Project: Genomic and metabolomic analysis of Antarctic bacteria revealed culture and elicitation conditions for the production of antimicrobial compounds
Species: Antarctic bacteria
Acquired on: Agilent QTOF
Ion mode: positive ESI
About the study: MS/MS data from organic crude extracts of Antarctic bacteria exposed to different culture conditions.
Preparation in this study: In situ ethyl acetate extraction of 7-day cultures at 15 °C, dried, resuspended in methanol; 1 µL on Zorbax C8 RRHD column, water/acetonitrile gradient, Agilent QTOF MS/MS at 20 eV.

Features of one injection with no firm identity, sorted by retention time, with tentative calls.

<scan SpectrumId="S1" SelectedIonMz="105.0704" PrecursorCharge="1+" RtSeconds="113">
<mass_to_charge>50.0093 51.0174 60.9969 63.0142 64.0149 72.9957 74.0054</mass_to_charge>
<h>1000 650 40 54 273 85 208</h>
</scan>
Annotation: Ion formula C8H9+; adduct and structure open. Some main peaks are unassigned, so the spectrum may be mixed.

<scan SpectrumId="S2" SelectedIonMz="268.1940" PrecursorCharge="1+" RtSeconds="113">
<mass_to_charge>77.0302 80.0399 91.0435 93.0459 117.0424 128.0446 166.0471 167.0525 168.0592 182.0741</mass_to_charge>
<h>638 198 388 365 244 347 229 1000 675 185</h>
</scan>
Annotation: Not annotated.

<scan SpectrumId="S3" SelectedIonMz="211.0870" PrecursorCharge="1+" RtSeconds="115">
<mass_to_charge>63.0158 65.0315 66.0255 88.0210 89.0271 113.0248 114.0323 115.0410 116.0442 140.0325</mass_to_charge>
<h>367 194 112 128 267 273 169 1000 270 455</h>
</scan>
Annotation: Tentative composition C13H11N2O+. This scan alone may not settle the call. Some main peaks are unassigned, so the spectrum may be mixed.

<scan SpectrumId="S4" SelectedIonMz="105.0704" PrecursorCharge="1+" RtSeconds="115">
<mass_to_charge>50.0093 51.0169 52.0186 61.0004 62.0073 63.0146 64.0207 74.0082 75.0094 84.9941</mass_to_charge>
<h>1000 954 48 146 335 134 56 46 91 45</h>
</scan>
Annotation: Ion formula C8H9+; adduct and structure open. Some main peaks are unassigned, so the spectrum may be mixed.

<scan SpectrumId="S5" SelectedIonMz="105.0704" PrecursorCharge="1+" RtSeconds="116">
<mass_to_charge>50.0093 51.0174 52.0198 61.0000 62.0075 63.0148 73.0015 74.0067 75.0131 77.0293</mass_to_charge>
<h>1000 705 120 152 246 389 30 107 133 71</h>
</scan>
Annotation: Ion formula C8H9+; adduct and structure open. Some main peaks are unassigned, so the spectrum may be mixed.

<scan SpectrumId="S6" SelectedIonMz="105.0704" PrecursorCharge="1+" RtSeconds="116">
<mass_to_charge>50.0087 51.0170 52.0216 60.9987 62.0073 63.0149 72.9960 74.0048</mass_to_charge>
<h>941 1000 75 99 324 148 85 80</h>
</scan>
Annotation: Ion formula C8H9+; adduct and structure open. Some main peaks are unassigned, so the spectrum may be mixed.

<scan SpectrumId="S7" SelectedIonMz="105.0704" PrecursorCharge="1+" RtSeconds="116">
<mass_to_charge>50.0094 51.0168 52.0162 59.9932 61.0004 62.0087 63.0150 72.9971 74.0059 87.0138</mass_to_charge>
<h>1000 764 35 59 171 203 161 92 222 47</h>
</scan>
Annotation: Ion formula C8H9+; adduct and structure open. Some main peaks are unassigned, so the spectrum may be mixed.

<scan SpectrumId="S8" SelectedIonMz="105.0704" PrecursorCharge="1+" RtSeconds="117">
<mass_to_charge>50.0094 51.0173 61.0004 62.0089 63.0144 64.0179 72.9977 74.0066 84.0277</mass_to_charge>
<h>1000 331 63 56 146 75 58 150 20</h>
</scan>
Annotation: Ion formula C8H9+; adduct and structure open. Some main peaks are unassigned, so the spectrum may be mixed.

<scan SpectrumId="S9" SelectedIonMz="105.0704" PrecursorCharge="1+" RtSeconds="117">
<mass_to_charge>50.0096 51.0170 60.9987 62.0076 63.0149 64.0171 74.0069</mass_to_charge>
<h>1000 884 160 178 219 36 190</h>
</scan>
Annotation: Ion formula C8H9+; adduct and structure open. Some main peaks are unassigned, so the spectrum may be mixed.

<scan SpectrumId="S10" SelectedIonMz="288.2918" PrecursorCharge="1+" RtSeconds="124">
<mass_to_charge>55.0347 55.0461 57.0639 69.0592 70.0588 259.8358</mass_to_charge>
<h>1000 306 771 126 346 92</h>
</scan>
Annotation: Tentative composition C17H38NO2+. This scan alone may not settle the call. Some main peaks are unassigned, so the spectrum may be mixed.

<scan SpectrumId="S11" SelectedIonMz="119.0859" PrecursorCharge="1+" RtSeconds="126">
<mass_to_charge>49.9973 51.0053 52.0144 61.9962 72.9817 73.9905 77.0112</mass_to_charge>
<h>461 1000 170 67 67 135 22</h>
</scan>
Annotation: Ion formula C9H11+; adduct and structure open. This scan alone may not settle the call. Some main peaks are unassigned, so the spectrum may be mixed.

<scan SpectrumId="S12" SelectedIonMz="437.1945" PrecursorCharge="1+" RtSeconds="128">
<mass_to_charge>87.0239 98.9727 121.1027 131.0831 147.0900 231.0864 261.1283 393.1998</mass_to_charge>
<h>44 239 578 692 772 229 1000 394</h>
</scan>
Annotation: Tentative composition C24H30NaO6+. This scan alone may not settle the call. Confidence 0.59.
Structure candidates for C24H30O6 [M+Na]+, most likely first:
- Eplerenone, COC(=O)C1CC2=CC(=O)CCC2(C)C23OC2CC2(C)C(CCC24CCC(=O)O4)C13 0.18
- other 0.82
Peaks:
- 393.1998 C23H30NaO4+ (loss of CO2)
- 231.0864 C10H15O6+

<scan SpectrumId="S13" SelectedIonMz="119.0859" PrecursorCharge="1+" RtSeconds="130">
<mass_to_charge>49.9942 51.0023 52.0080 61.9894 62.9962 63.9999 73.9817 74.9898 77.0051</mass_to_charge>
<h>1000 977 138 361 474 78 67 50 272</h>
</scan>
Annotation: Ion formula C9H11+; adduct and structure open. This scan alone may not settle the call. Some main peaks are unassigned, so the spectrum may be mixed.

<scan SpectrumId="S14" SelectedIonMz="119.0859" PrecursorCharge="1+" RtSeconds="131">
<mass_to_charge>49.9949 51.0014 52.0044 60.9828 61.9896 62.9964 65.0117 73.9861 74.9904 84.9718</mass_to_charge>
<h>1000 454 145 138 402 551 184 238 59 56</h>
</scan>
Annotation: Ion formula C9H11+; adduct and structure open. This scan alone may not settle the call. Some main peaks are unassigned, so the spectrum may be mixed.

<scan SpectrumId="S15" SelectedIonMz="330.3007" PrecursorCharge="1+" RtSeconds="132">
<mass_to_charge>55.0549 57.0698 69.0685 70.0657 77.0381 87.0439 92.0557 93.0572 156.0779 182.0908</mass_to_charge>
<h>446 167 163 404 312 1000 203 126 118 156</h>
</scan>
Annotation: Tentative composition C19H40NO3+. Confidence 0.57.
Peaks:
- 87.0439 C4H7O2+
- 77.0381 C6H5+
- 69.0685 C5H9+
- 57.0698 C4H9+
- 55.0549 C4H7+

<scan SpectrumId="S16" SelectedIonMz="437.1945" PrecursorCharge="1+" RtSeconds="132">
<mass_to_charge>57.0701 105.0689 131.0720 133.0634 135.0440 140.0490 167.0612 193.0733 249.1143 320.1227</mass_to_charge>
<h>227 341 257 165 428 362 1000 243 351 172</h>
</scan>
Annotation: Tentative composition C24H30NaO6+. This scan alone may not settle the call.

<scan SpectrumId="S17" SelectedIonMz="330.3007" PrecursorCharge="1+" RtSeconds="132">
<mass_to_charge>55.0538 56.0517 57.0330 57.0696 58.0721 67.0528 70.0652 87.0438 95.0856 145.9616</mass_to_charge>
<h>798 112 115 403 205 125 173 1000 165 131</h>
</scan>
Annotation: Ion formula C19H40NO3+; adduct and structure open. This scan alone may not settle the call. Confidence 0.92.
Structure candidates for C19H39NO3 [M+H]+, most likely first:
- Penaresidin A, CCC(C)C(O)CCCCCCCCCCC1NC(CO)C1O 0.08
- CCC(C)CC(O)CCCCCCCCCC1NC(CO)C1O 0.06
- Penaresidin B, CC(C)CC(O)CCCCCCCCCCC1NC(CO)C1O 0.05
- other 0.81
Peaks:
- 95.0856 C7H11+
- 87.0438 C4H7O2+
- 70.0652 C4H8N+
- 67.0528 C5H7+
- 57.0696 C4H9+
- 57.0330 C3H5O+
- 55.0538 C4H7+

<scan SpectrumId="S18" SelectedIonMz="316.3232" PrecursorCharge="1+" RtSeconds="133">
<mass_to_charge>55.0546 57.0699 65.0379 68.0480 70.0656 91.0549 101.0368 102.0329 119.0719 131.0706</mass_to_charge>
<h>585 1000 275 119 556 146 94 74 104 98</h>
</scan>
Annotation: Likely formula C19H41NO2 ([M+H]+, ion C19H42NO2+). Confidence 0.72.
Peaks:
- 70.0656 C4H8N+
- 68.0480 C4H6N+
- 65.0379 C5H5+
- 57.0699 C4H9+
- 55.0546 C4H7+

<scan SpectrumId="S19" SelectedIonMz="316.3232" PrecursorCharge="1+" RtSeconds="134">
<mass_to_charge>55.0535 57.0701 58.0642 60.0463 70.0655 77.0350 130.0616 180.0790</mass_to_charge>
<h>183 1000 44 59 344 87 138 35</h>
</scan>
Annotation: Tentatively 2-[2-hydroxyethyl(pentadecyl)amino]ethanol, CCCCCCCCCCCCCCCN(CCO)CCO or a related isomer (C19H41NO2, [M+H]+). Class: Organonitrogen compounds. Confidence 0.53.
Structure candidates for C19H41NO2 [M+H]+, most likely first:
- 2-[2-hydroxyethyl(pentadecyl)amino]ethanol, CCCCCCCCCCCCCCCN(CCO)CCO 0.53
- other 0.47
Peaks:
- 70.0655 C4H8N+
- 58.0642 C3H8N+
- 57.0701 C4H9+
- 55.0535 C4H7+

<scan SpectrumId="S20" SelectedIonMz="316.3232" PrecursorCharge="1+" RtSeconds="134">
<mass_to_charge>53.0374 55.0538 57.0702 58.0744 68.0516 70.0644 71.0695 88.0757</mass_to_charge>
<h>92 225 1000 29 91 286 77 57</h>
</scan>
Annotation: Tentatively 2-[2-hydroxyethyl(pentadecyl)amino]ethanol, CCCCCCCCCCCCCCCN(CCO)CCO or a related isomer (C19H41NO2, [M+H]+). Class: Organonitrogen compounds. Confidence 0.55.
Structure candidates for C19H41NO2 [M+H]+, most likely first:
- 2-[2-hydroxyethyl(pentadecyl)amino]ethanol, CCCCCCCCCCCCCCCN(CCO)CCO 0.55
- other 0.45
Peaks:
- 88.0757 C4H10NO+
- 70.0644 C4H8N+
- 57.0702 C4H9+
- 55.0538 C4H7+
- 53.0374 C4H5+

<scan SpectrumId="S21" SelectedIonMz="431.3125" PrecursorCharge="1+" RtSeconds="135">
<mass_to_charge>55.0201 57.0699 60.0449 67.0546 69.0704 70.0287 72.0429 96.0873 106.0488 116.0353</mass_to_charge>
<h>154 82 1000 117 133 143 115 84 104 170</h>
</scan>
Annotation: Tentative composition C22H43N2O6+. Confidence 0.83.
Structure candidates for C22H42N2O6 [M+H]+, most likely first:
- N-3-hydroxy-13-methyl-hexadecanoyl glycyl-serine, CC(C)CCCCCCCCCCCC(O)CC(=O)NCC(=O)NC(CO)C(=O)O 0.30
- CCCCCCCCCCCCCCC(O)CC(=O)NCC(=O)NC(CO)C(=O)O (in silico) 0.05
- CCCC(C)CCCCCCCCCC(O)CC(=O)NCC(=O)NC(CO)C(=O)O 0.04
- other 0.61
Peaks:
- 116.0353 C4H6NO3+
- 106.0488 C3H8NO3+
- 72.0429 C3H6NO+
- 70.0287 C3H4NO+
- 69.0704 C5H9+
- 67.0546 C5H7+
- 60.0449 C2H6NO+
- 57.0699 C4H9+

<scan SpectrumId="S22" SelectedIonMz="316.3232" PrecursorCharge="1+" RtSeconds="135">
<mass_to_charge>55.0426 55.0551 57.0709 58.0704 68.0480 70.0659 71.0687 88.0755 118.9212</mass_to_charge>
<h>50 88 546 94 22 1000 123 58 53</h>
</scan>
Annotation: Tentatively 2-[2-hydroxyethyl(pentadecyl)amino]ethanol, CCCCCCCCCCCCCCCN(CCO)CCO or a related isomer (C19H41NO2, [M+H]+). Class: Organonitrogen compounds. Confidence 0.56.
Structure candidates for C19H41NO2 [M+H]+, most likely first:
- 2-[2-hydroxyethyl(pentadecyl)amino]ethanol, CCCCCCCCCCCCCCCN(CCO)CCO 0.56
- other 0.44
Peaks:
- 88.0755 C4H10NO+
- 70.0659 C4H8N+
- 57.0709 C4H9+
- 55.0551 C4H7+

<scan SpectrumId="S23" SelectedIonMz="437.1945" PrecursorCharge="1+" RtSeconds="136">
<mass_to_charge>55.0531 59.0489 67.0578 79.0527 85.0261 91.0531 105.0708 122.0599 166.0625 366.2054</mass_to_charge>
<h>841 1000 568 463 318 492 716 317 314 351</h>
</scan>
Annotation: Tentative composition C24H30NaO6+. This scan alone may not settle the call. Confidence 0.64.
Structure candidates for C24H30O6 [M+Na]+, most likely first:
- Eplerenone, COC(=O)C1CC2=CC(=O)CCC2(C)C23OC2CC2(C)C(CCC24CCC(=O)O4)C13 0.18
- other 0.82
Peaks:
- 105.0708 C8H9+
- 85.0261 C2H6NaO2+
- 59.0489 C3H7O+
- 55.0531 C4H7+

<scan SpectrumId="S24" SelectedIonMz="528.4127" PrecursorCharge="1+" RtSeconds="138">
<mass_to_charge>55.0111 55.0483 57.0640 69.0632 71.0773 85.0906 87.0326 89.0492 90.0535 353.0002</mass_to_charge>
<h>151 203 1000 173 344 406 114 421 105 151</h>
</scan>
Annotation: Tentative composition C26H58NO9+. This scan alone may not settle the call. Some main peaks are unassigned, so the spectrum may be mixed.

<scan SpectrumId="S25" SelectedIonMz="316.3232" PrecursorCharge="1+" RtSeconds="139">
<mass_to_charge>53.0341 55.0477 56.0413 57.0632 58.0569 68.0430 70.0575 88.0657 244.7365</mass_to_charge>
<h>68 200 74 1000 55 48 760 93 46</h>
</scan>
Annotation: Tentative composition C19H42NO2+. This scan alone may not settle the call. Some main peaks are unassigned, so the spectrum may be mixed.

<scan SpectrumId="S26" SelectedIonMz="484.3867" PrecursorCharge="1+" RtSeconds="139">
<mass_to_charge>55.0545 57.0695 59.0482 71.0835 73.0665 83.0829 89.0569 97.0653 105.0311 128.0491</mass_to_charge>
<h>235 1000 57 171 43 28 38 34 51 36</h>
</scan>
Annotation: Likely formula C24H50O8 ([M+NH4]+, ion C24H54NO8+). Class: Organooxygen compounds. Confidence 0.90.
Structure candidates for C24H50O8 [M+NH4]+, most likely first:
- CCCCCCCCCCOCCOCCOCCOCCOCCOCCOCCO 0.50
- CC(C)CCCCCCCOCCOCCOCCOCCOCCOCCOCCO 0.05
- CCCCCCCCOCCOCCOCCOCCOCCOCCOCCOCC 0.04
- other 0.41
Peaks:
- 59.0482 C3H7O+
- 57.0695 C4H9+
- 55.0545 C4H7+

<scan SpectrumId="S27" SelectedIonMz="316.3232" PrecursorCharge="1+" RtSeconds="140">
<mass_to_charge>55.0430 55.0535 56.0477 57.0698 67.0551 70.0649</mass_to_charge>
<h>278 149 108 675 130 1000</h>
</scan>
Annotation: Tentatively 2-[2-hydroxyethyl(pentadecyl)amino]ethanol, CCCCCCCCCCCCCCCN(CCO)CCO or a related isomer (C19H41NO2, [M+H]+). Class: Organonitrogen compounds. Confidence 0.55.
Structure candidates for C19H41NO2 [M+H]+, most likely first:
- 2-[2-hydroxyethyl(pentadecyl)amino]ethanol, CCCCCCCCCCCCCCCN(CCO)CCO 0.55
- other 0.45
Peaks:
- 70.0649 C4H8N+
- 67.0551 C5H7+
- 57.0698 C4H9+
- 55.0535 C4H7+

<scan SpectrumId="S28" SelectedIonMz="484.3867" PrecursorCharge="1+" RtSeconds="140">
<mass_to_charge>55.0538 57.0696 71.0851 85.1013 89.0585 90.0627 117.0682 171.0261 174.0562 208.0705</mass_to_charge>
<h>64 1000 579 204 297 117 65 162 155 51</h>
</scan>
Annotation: Likely formula C24H50O8 ([M+NH4]+, ion C24H54NO8+). Class: Organooxygen compounds. Confidence 0.88.
Structure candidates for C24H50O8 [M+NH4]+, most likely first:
- CCCCCCCCCCOCCOCCOCCOCCOCCOCCOCCO 0.50
- CC(C)CCCCCCCOCCOCCOCCOCCOCCOCCOCCO 0.05
- CCCCCCCCOCCOCCOCCOCCOCCOCCOCCOCC 0.04
- other 0.41
Peaks:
- 117.0682 C9H9+
- 89.0585 C4H9O2+
- 85.1013 C6H13+
- 71.0851 C5H11+
- 57.0696 C4H9+
- 55.0538 C4H7+

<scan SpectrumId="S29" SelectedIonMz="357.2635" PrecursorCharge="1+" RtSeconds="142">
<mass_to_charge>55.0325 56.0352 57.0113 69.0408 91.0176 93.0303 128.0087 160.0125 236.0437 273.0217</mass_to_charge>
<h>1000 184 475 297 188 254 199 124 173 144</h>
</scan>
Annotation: Ion formula C20H37O5+; adduct and structure open. This scan alone may not settle the call. Some main peaks are unassigned, so the spectrum may be mixed.

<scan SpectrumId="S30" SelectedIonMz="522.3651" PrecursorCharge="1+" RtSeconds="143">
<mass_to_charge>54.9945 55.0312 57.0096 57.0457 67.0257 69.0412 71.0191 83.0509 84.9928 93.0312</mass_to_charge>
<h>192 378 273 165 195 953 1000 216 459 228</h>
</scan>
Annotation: Ion formula C26H52NO9+; adduct and structure open. This scan alone may not settle the call. Some main peaks are unassigned, so the spectrum may be mixed.

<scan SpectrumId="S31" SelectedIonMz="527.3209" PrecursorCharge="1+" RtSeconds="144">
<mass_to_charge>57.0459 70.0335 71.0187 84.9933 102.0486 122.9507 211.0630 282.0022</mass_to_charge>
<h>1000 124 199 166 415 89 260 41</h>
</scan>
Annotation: Ion formula C26H48NaO9+; adduct and structure open. Another ion of the same compound would help confirm this. Some main peaks are unassigned, so the spectrum may be mixed.

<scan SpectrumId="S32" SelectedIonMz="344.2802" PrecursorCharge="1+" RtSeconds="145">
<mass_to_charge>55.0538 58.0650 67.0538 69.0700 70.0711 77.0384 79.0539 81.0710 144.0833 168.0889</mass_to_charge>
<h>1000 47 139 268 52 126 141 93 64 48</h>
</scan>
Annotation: Tentative composition C19H38NO4+. Confidence 0.54.
Peaks:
- 81.0710 C6H9+
- 79.0539 C6H7+
- 77.0384 C6H5+
- 69.0700 C5H9+
- 67.0538 C5H7+
- 58.0650 C3H8N+
- 55.0538 C4H7+

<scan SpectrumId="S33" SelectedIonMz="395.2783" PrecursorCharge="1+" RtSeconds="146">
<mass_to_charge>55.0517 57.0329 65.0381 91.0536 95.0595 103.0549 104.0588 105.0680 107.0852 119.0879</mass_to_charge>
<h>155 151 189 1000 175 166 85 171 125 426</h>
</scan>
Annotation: Tentative composition C23H39O5+. This scan alone may not settle the call. Confidence 0.78.
Structure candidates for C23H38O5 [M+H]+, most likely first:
- Gemeprost, CCCCC(C)(C)C(O)C=CC1C(O)CC(=O)C1CCCCC=CC(=O)OC 0.26
- other 0.74
Peaks:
- 107.0852 C8H11+
- 105.0680 C8H9+
- 103.0549 C8H7+
- 91.0536 C7H7+
- 65.0381 C5H5+
- 57.0329 C3H5O+

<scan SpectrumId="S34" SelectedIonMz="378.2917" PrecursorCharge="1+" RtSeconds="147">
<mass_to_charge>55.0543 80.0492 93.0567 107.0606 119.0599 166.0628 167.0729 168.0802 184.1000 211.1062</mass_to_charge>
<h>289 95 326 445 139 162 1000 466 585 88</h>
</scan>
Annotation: Small ions: 55.0543 C4H7+. Ranked ion formulas (unconfirmed): C22H40N3S+ (score 0.08, explains 82%).
